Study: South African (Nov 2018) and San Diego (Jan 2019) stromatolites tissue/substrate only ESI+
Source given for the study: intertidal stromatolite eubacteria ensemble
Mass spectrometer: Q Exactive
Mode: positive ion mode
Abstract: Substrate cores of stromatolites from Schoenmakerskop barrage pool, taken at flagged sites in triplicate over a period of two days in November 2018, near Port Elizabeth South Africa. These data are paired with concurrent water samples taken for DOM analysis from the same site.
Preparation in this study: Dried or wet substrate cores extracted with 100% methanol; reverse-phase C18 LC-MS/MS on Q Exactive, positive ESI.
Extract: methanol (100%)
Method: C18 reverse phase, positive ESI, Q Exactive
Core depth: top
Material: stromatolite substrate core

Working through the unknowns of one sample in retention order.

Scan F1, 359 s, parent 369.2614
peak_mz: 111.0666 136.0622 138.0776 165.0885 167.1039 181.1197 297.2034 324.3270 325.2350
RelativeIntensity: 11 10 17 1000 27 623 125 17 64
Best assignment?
Candidate ion formulas, none certain: C19H38NaO5+, score 0.10.

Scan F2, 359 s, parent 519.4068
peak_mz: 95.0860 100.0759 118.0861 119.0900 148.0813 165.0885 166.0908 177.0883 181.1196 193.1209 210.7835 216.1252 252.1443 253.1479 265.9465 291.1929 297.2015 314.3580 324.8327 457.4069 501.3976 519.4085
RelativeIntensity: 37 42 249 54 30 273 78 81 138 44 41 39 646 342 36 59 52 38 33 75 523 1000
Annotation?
Neutral losses: H2O to 501.3976. Small ions: 118.0861 C5H12NO2+, 100.0759 C5H10NO+, 95.0860 C7H11+.

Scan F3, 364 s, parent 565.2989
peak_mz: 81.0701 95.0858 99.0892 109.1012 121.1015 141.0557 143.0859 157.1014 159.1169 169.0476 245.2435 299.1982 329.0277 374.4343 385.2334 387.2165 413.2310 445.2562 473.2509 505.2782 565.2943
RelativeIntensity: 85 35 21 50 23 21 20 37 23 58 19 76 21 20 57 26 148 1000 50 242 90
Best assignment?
Best ion formula, uncertain: C28H46NaO10+.
Fragment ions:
  565.2943 C28H46NaO10+ (precursor)
  505.2782 C26H42NaO8+ (C2H4O2 lost)
  473.2509 C25H38NaO7+ (C3H8O3 lost)
  445.2562 C24H38NaO6+
  385.2334 C22H34NaO4+
  299.1982 C18H28NaO2+
  169.0476 C6H10NaO4+
  109.1012 C8H13+
  81.0701 C6H9+

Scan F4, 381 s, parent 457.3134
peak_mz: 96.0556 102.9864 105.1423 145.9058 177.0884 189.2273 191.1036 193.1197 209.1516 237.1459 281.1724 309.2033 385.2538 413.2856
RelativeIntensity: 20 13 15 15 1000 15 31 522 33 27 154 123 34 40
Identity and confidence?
Best ion formula, uncertain: C23H46NaO7+. This ion alone may not settle the call.
Fragment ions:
  413.2856 C21H42NaO6+ (C2H4O lost)
  309.2033 C16H30NaO4+
  281.1724 C14H26NaO4+
  193.1197 C10H18NaO2+

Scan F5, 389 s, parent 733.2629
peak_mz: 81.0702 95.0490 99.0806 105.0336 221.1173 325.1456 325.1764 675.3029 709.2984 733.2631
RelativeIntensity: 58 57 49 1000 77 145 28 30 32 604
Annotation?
Candidate ion formulas, none certain: C26H45N4O20+, score 0.68. If right, neutral C26H44N4O20, [M+H]+. If C26H45N4O20+: fragment formulas: 325.1456 C21H17N4+, 221.1173 C13H17O3+, 105.0336 C7H5O+, 99.0806 C6H11O+, 95.0490 C6H7O+, 81.0702 C6H9+.

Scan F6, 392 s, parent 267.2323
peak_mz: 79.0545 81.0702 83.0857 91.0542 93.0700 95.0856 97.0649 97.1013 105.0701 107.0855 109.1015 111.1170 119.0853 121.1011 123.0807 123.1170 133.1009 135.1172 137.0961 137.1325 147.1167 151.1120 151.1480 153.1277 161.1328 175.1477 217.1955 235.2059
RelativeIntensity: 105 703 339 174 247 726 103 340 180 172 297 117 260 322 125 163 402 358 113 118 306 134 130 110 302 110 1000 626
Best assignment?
A weak lead: FA 16:1;O methyl ester, C17H32O3, [M+H-H2O]+.
Fragment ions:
  235.2059 C16H27O+ (CH4O lost)
  217.1955 C16H25+ (CH6O2 lost)
  153.1277 C10H17O+
  151.1480 C11H19+
  151.1120 C10H15O+
  137.1325 C10H17+
  137.0961 C9H13O+
  135.1172 C10H15+
  133.1009 C10H13+
  123.1170 C9H15+
  123.0807 C8H11O+
  121.1011 C9H13+
  119.0853 C9H11+
  111.1170 C8H15+
  109.1015 C8H13+
  107.0855 C8H11+
  105.0701 C8H9+
  97.1013 C7H13+
  97.0649 C6H9O+
  95.0856 C7H11+
  93.0700 C7H9+
  91.0542 C7H7+
  83.0857 C6H11+
  81.0702 C6H9+
  79.0545 C6H7+

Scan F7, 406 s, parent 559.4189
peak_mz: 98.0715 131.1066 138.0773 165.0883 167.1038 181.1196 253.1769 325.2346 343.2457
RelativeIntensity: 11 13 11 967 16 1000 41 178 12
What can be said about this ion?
Candidate ion formulas, none certain: C29H60NaO8+, score 0.50.

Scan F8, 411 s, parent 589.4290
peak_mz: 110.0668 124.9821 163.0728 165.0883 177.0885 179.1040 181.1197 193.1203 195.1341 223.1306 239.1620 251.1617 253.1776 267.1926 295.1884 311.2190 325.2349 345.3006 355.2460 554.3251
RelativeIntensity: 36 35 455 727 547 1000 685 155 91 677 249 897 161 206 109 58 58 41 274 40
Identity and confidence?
Not annotated.

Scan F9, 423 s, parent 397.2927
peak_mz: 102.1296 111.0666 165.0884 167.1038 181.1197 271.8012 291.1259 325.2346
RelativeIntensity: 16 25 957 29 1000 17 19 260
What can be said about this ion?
Unassigned.

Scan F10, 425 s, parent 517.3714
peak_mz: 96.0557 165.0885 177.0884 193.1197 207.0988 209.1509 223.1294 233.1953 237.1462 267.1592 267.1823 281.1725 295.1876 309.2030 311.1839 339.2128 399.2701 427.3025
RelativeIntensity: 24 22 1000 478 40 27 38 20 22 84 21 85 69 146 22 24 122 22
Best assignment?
Not annotated.

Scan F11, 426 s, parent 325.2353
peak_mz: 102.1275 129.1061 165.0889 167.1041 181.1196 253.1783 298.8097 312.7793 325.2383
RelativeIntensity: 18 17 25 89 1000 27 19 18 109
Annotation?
Candidate ion formulas, none certain: C17H34NaO4+, score 0.15.

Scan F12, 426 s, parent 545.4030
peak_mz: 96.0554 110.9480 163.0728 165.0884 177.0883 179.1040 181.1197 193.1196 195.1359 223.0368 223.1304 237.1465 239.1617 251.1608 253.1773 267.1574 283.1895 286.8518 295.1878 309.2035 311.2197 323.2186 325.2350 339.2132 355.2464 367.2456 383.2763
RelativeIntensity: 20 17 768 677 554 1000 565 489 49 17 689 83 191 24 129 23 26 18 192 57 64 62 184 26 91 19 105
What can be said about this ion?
Candidate ion formulas, none certain: C28H58NaO8+, score 0.15.

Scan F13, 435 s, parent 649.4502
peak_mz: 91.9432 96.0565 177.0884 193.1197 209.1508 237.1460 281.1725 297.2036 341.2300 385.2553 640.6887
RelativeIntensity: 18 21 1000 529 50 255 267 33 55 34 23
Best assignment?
Candidate ion formulas, none certain: C32H66NaO11+, score 0.15.

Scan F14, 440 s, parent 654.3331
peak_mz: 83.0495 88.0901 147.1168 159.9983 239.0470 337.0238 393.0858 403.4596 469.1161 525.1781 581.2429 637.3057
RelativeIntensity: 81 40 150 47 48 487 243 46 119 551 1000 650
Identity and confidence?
[M+NH4]+ of C33H50O8P2; best candidate, uncertain: CC(C)(C)c1ccc(OP2(=O)OCC3(CO2)COP(=O)(Oc2ccc(C(C)(C)C)cc2C(C)(C)C)OC3)c(C(C)(C)C)c1. Likely class: Organic phosphoric acids and derivatives.
Fragment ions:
  637.3057 C33H51O8P2+ (NH3 lost)
  581.2429 C29H43O8P2+ (C4H11N lost)
  525.1781 C25H35O8P2+
  469.1161 C21H27O8P2+
  393.0858 C15H23O8P2+
  337.0238 C11H15O8P2+
  239.0470 C11H12O4P+
  147.1168 C11H15+
  83.0495 C5H7O+
Chance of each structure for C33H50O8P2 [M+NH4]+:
  CC(C)(C)c1ccc(OP2(=O)OCC3(CO2)COP(=O)(Oc2ccc(C(C)(C)C)cc2C(C)(C)C)OC3)c(C(C)(C)C)c1 (0.66)
  not listed (0.34)

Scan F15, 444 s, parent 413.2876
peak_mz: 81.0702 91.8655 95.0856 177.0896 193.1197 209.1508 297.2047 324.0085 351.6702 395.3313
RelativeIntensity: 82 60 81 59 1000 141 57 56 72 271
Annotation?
Small ions: 95.0856 C7H11+, 81.0702 C6H9+. Candidate ion formulas, none certain: C21H42NaO6+, score 0.13.

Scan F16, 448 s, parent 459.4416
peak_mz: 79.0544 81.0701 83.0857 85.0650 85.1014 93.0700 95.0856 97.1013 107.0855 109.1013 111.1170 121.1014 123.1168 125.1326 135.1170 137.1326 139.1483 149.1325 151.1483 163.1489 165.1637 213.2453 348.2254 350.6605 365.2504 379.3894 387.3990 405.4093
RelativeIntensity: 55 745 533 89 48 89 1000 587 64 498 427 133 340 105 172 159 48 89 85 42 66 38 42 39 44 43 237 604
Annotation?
Tentatively octacosane-1,3,25,27-tetrol, CC(O)CC(O)CCCCCCCCCCCCCCCCCCCCCC(O)CCO or a related isomer (C28H58O4, [M+H]+).
Fragment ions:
  405.4093 C28H53O+ (3 H2O lost)
  387.3990 C28H51+ (H8O4 lost)
  165.1637 C12H21+
  163.1489 C12H19+
  151.1483 C11H19+
  149.1325 C11H17+
  139.1483 C10H19+
  137.1326 C10H17+
  135.1170 C10H15+
  125.1326 C9H17+
  123.1168 C9H15+
  121.1014 C9H13+
  111.1170 C8H15+
  109.1013 C8H13+
  107.0855 C8H11+
  97.1013 C7H13+
  95.0856 C7H11+
  93.0700 C7H9+
  85.1014 C6H13+
  85.0650 C5H9O+
  83.0857 C6H11+
  81.0701 C6H9+
  79.0544 C6H7+
Chance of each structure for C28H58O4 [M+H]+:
  octacosane-1,3,25,27-tetrol, CC(O)CC(O)CCCCCCCCCCCCCCCCCCCCCC(O)CCO (0.29)
  OCCCC(O)CCCCCCCCCCCCCCCCCCCCCC(O)CCO (in silico) (0.03)
  not listed (0.68)

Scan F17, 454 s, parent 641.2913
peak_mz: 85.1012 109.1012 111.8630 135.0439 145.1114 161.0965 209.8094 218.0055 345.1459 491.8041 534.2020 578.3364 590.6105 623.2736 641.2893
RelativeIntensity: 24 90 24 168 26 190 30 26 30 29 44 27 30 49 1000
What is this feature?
Small ions: 109.1012 C8H13+, 85.1012 C6H13+. Candidate ion formulas, none certain: C30H45N2O13+, score 0.09.

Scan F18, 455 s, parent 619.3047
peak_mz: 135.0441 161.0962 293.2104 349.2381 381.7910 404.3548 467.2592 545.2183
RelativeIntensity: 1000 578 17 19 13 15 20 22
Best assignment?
Best ion formula, uncertain: C40H43O6+.
Fragment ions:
  161.0962 C11H13O+
  135.0441 C8H7O2+
Chance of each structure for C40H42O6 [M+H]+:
  COc1ccc(C(=O)C(C(=O)c2ccc(C(C)(C)C)cc2)C(C(=O)c2ccc(OC)cc2)C(=O)c2cc(C(C)C)ccc2C)cc1 (0.27)
  not listed (0.73)

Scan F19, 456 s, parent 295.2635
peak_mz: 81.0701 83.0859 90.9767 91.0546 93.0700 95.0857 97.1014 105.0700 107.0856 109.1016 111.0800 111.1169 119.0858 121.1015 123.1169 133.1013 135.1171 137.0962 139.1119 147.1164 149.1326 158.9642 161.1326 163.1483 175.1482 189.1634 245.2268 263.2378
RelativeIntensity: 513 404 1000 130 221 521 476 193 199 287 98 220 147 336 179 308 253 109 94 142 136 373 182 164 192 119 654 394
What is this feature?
Ion formula C19H35O2+; adduct and structure open. Likely class: Fatty Acyls.
Fragment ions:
  263.2378 C18H31O+ (CH4O lost)
  245.2268 C18H29+ (CH6O2 lost)
  163.1483 C12H19+
  161.1326 C12H17+
  149.1326 C11H17+
  147.1164 C11H15+
  139.1119 C9H15O+
  137.0962 C9H13O+
  135.1171 C10H15+
  133.1013 C10H13+
  123.1169 C9H15+
  121.1015 C9H13+
  119.0858 C9H11+
  111.1169 C8H15+
  111.0800 C7H11O+
  109.1016 C8H13+
  107.0856 C8H11+
  105.0700 C8H9+
  97.1014 C7H13+
  95.0857 C7H11+
  93.0700 C7H9+
  91.0546 C7H7+
  83.0859 C6H11+
  81.0701 C6H9+
